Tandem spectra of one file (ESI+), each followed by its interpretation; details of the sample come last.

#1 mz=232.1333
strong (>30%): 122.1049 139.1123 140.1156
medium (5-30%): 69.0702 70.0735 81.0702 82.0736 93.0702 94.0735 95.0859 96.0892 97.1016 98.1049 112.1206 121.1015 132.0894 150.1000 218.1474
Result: By mass alone: 139.1123 C9H15O+, 121.1015 C9H13+, 97.1016 C7H13+, 95.0859 C7H11+, 93.0702 C7H9+, 81.0702 C6H9+, 69.0702 C5H9+. Formula: undetermined. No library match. RT 16.0 min.

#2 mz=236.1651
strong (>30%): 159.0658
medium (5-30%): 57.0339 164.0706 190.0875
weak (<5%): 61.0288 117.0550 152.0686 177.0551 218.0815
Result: By mass alone: 57.0339 C3H5O+. Formula: undetermined. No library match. RT 6.0 min.

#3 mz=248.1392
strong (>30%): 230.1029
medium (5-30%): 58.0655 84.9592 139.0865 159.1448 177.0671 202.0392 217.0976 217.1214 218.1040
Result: Mass differences fit CH5N to 217.0976. By mass alone: 58.0655 C3H8N+. Formula: undetermined. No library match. RT 10.6 min.

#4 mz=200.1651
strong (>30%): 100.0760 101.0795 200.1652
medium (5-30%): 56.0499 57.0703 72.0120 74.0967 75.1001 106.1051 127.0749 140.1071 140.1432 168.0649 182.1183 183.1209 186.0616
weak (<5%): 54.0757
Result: Composition C11H22NO2+; not identified further. RT 9.2 min.

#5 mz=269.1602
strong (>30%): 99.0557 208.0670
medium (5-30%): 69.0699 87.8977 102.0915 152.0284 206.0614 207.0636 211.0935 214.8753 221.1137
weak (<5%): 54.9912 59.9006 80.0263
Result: Tentative composition C11H25O7+. This ion alone may not settle the call. Some main peaks are unassigned, so the spectrum may be mixed. RT 8.3 min.

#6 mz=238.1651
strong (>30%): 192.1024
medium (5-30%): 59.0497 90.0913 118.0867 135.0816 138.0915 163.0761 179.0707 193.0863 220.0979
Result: By mass alone: 118.0867 C5H12NO2+, 90.0913 C4H12NO+, 59.0497 C3H7O+. Formula: undetermined. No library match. RT 11.1 min.

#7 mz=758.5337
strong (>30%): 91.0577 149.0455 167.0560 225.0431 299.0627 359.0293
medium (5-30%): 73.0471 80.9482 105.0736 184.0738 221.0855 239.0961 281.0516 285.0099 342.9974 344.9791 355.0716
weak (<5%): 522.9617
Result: Reads as siloxane background ion. RT 20.2 min.

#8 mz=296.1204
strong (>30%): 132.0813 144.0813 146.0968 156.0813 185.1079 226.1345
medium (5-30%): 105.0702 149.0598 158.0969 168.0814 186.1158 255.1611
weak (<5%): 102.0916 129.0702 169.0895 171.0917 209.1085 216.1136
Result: By mass alone: 168.0814 C12H10N+, 158.0969 C11H12N+, 156.0813 C11H10N+, 144.0813 C10H10N+, 132.0813 C9H10N+, 105.0702 C8H9+. Formula: undetermined. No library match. RT 11.0 min.

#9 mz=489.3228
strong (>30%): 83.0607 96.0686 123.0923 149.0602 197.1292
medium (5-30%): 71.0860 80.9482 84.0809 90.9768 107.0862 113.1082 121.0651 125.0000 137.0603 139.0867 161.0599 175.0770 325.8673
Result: By mass alone: 139.0867 C7H11N2O+, 137.0603 C8H9O2+, 123.0923 C7H11N2+, 121.0651 C8H9O+, 107.0862 C8H11+, 84.0809 C5H10N+, 83.0607 C4H7N2+, 71.0860 C5H11+. Often a marker: 84.0809 (lysine or pipecolate immonium); isomers are possible. Formula: undetermined. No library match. RT 15.8 min.

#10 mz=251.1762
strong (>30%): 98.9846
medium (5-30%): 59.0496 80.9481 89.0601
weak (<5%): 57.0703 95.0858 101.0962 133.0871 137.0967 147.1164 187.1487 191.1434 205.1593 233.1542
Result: Tentative composition C14H23N2O2+. The call may need more than this one scan. Some main peaks are unassigned, so the spectrum may be mixed. RT 13.0 min.

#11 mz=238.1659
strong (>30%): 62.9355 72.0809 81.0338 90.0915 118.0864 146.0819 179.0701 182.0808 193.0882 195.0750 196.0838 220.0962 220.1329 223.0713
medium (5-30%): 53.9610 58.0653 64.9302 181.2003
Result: Composition C10H24NO5+; not identified further. A better scan would help confirm this. RT 9.9 min.

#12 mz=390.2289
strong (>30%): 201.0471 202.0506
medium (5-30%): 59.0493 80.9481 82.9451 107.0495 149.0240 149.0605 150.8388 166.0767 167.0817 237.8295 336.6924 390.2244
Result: By mass alone: 167.0817 C8H11N2O2+, 107.0495 C7H7O+, 59.0493 C3H7O+. Formula: undetermined. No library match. RT 14.7 min.

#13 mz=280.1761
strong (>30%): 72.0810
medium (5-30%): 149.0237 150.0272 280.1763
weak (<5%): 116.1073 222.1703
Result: By mass alone: 72.0810 C4H10N+. Ranked ion formulas (unconfirmed): C12H26NO6+, score 0.89. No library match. RT 5.4 min.

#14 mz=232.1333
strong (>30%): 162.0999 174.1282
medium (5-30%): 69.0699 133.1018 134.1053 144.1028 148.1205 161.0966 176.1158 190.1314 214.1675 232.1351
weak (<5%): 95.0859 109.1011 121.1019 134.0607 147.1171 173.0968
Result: By mass alone: 174.1282 C12H16N+, 144.1028 C7H14NO2+, 133.1018 C10H13+, 69.0699 C5H9+. Formula: undetermined. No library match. RT 15.1 min.

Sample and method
MS platform: Q Exactive
Preparation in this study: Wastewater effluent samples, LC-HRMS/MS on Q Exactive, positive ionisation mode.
Sample: material: wastewater effluent; method: positive mode LC-MS/MS Q Exactive
Title: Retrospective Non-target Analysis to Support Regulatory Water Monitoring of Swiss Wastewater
